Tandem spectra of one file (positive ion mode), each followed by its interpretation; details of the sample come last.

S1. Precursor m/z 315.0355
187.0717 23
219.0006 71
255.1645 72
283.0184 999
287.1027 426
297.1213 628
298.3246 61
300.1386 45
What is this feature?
Reads as inorganic or metal-containing ion. A better scan would help confirm this. Confidence 0.78. Elutes at 2.5 min.

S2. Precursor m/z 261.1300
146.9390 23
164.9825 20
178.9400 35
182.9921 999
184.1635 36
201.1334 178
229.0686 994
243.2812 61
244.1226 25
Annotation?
Composition C10H22NaO6+; not identified further. Another ion of the same compound would help confirm this. Much of the strong signal is not assigned to this ion. Elutes at 2.7 min.

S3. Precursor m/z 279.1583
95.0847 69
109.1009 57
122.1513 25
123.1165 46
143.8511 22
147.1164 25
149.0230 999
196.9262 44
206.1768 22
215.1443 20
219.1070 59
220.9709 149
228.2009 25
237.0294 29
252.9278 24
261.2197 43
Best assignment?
C16H23O4+; most likely C16H22O4 as [M+H]+. No structure assigned. Class: Benzene and substituted derivatives. Confidence 0.93. Elutes at 3.1 min.
Possible structures for C16H22O4 [M+H]+ (probability): Dibutyl phthalate, CCCCOC(=O)c1ccccc1C(=O)OCCCC (30%); Diisobutyl phthalate, CC(C)COC(=O)c1ccccc1C(=O)OCC(C)C (11%); MEHP, CCCCC(CC)COC(=O)c1ccccc1C(=O)O (8%); Octyl hydrogen phthalate, CCCCCCCCOC(=O)c1ccccc1C(=O)O (5%); not listed (46%)
Peaks: 149.0230 C8H5O3+ (C8H18O lost); 123.1165 C9H15+ (C7H8O4 lost); 109.1009 C8H13+ (C8H10O4 lost); 95.0847 C7H11+ (C9H12O4 lost)

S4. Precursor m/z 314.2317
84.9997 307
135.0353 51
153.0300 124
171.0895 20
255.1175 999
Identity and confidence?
Ion formula probably C17H32NO4+. A better scan would help confirm this. Much of the strong signal is not assigned to this ion. Elutes at 3.1 min.

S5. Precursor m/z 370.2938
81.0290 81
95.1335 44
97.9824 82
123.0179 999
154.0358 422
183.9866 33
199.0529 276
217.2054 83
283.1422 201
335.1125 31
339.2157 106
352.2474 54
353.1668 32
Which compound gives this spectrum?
Ion formula probably C21H40NO4+. A better scan would help confirm this. Much of the strong signal is not assigned to this ion. Elutes at 2.4 min.

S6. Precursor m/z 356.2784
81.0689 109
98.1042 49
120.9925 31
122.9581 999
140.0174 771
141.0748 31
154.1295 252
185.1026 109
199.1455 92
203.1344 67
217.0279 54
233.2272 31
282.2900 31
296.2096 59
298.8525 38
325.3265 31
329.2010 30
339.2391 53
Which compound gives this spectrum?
Ion formula probably C20H38NO4+. A better scan would help confirm this. Much of the strong signal is not assigned to this ion. Elutes at 1.3 min.

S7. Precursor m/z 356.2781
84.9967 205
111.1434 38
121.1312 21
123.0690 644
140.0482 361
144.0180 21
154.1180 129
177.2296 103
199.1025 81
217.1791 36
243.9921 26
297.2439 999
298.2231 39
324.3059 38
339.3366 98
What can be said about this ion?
Ion formula probably C20H38NO4+. A better scan would help confirm this. Elutes at 4.2 min.

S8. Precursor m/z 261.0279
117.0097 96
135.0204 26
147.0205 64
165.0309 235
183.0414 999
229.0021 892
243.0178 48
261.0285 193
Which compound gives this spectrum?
Reads as metal adduct ion. Confidence 0.72. Elutes at 2.4 min.

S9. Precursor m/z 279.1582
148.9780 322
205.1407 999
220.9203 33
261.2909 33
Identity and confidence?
Ion formula probably C16H23O4+. A better scan would help confirm this. Much of the strong signal is not assigned to this ion. Elutes at 0.8 min.

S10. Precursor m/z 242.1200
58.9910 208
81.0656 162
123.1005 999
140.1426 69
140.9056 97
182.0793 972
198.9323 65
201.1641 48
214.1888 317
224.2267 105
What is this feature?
Ion formula probably C12H20NO2S+. A better scan would help confirm this. Much of the strong signal is not assigned to this ion. Elutes at 0.2 min.

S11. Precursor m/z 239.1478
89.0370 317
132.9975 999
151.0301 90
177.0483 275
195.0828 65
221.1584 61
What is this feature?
Composition C10H23O6+; not identified further. A better scan would help confirm this. Much of the strong signal is not assigned to this ion. Elutes at 2.5 min.

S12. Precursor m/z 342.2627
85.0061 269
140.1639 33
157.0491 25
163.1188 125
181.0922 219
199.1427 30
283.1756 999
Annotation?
Ion formula probably C19H36NO4+. A better scan would help confirm this. Elutes at 3.7 min.

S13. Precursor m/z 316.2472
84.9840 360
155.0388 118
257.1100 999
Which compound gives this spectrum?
Ion formula probably C17H34NO4+. A better scan would help confirm this. Much of the strong signal is not assigned to this ion. Elutes at 3.3 min.

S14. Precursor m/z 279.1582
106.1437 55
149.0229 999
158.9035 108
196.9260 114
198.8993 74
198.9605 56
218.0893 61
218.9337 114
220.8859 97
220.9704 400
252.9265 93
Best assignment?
C16H23O4+; most likely C16H22O4 as [M+H]+. No structure assigned. Class: Benzene and substituted derivatives. A better scan would help confirm this. Confidence 0.71. Elutes at 0.3 min.
Possible structures for C16H22O4 [M+H]+ (probability): Diisobutyl phthalate, CC(C)COC(=O)c1ccccc1C(=O)OCC(C)C (22%); Octyl hydrogen phthalate, CCCCCCCCOC(=O)c1ccccc1C(=O)O (3%); not listed (75%)
Peaks: 149.0229 C8H5O3+ (C8H18O lost)

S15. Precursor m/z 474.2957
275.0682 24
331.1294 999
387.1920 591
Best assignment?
Ranked ion formulas (unconfirmed): C24H45NO6P+ (score 0.66, explains 95%). If right, neutral C24H44NO6P, [M+H]+. Assuming C24H45NO6P+: assigned ions: 387.1920 C19H32O6P+, 331.1294 C15H24O6P+. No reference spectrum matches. Elutes at 4.4 min.

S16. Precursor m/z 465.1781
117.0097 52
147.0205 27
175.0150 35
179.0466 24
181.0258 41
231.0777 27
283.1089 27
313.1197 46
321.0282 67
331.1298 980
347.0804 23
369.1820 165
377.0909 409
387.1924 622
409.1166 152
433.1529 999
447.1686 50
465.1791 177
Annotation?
Mass differences fit CH4O to 433.1529, C4H8 to 409.1166. Ranked ion formulas (unconfirmed): C20H35O8P2+ (score 0.58, explains 100%). If right, neutral C20H34O8P2, [M+H]+. Assuming C20H35O8P2+: assigned ions: 447.1686 C20H33O7P2+, 433.1529 C19H31O7P2+, 409.1166 C16H27O8P2+, 377.0909 C15H23O7P2+, 369.1820 C19H30O5P+, 321.0282 C11H15O7P2+, 313.1197 C15H22O5P+, 181.0258 C5H10O5P+. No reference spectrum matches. Elutes at 4.0 min.

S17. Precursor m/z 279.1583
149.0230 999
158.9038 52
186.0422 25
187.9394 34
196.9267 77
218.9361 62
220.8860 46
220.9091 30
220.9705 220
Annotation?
C16H23O4+; most likely C16H22O4 as [M+H]+. No structure assigned. Class: Benzene and substituted derivatives. Confidence 0.94. Elutes at 1.6 min.
Possible structures for C16H22O4 [M+H]+ (probability): Dibutyl phthalate, CCCCOC(=O)c1ccccc1C(=O)OCCCC (30%); Diisobutyl phthalate, CC(C)COC(=O)c1ccccc1C(=O)OCC(C)C (11%); MEHP, CCCCC(CC)COC(=O)c1ccccc1C(=O)O (8%); Octyl hydrogen phthalate, CCCCCCCCOC(=O)c1ccccc1C(=O)O (5%); not listed (46%)
Peaks: 149.0230 C8H5O3+ (C8H18O lost)

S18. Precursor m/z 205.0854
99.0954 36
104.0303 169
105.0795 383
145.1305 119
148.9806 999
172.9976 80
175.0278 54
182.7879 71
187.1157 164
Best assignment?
Ion formula probably C12H13O3+. A better scan would help confirm this. Much of the strong signal is not assigned to this ion. Elutes at 2.2 min.

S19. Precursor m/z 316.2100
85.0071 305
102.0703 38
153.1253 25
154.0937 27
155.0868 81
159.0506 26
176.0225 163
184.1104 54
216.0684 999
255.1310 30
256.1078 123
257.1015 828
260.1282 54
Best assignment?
Ion formula probably C16H30NO5+. A better scan would help confirm this. Much of the strong signal is not assigned to this ion. Elutes at 3.2 min.

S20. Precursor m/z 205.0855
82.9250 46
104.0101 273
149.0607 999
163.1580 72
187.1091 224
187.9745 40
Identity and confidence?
Ion formula probably C12H13O3+. A better scan would help confirm this. Elutes at 1.8 min.

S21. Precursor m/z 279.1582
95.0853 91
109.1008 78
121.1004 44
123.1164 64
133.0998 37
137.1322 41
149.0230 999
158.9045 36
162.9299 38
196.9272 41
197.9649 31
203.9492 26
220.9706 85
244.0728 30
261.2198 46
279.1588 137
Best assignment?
C16H23O4+; most likely C16H22O4 as [M+H]+. No structure assigned. Class: Benzene and substituted derivatives. Confidence 0.92. Elutes at 3.8 min.
Possible structures for C16H22O4 [M+H]+ (probability): Dibutyl phthalate, CCCCOC(=O)c1ccccc1C(=O)OCCCC (30%); Diisobutyl phthalate, CC(C)COC(=O)c1ccccc1C(=O)OCC(C)C (11%); MEHP, CCCCC(CC)COC(=O)c1ccccc1C(=O)O (8%); Octyl hydrogen phthalate, CCCCCCCCOC(=O)c1ccccc1C(=O)O (5%); not listed (46%)
Peaks: 279.1588 C16H23O4+ (precursor); 149.0230 C8H5O3+ (C8H18O lost); 137.1322 C10H17+ (C6H6O4 lost); 123.1164 C9H15+ (C7H8O4 lost); 121.1004 C9H13+ (C7H10O4 lost); 109.1008 C8H13+ (C8H10O4 lost); 95.0853 C7H11+ (C9H12O4 lost)

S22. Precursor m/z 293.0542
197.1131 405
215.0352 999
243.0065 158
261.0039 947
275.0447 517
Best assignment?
Reads as inorganic or metal-containing ion. A better scan would help confirm this. Confidence 0.78. Elutes at 2.4 min.

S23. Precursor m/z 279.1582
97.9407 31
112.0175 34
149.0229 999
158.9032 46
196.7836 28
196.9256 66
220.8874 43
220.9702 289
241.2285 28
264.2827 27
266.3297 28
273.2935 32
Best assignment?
C16H23O4+; most likely C16H22O4 as [M+H]+. No structure assigned. Class: Benzene and substituted derivatives. A better scan would help confirm this. Confidence 0.74. Elutes at 2.0 min.
Possible structures for C16H22O4 [M+H]+ (probability): Dibutyl phthalate, CCCCOC(=O)c1ccccc1C(=O)OCCCC (22%); Diisobutyl phthalate, CC(C)COC(=O)c1ccccc1C(=O)OCC(C)C (6%); Octyl hydrogen phthalate, CCCCCCCCOC(=O)c1ccccc1C(=O)O (5%); not listed (67%)
Peaks: 149.0229 C8H5O3+ (C8H18O lost)

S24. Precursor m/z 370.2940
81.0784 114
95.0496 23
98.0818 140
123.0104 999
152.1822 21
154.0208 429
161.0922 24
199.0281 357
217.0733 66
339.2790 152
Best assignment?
Ion formula probably C21H40NO4+. A better scan would help confirm this. Elutes at 1.8 min.

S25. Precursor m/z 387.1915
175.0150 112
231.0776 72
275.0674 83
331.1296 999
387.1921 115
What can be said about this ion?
Mass differences fit C4H8 to 331.1296. Ranked ion formulas (unconfirmed): C19H32O6P+ (score 0.44, explains 100%). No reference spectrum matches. Elutes at 4.1 min.

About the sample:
Species: Homo sapiens
Mass spectrometer: LTQ Velos ETD
Method: LC-MS/MS lipidomics, positive mode
Material: blood plasma
Clinical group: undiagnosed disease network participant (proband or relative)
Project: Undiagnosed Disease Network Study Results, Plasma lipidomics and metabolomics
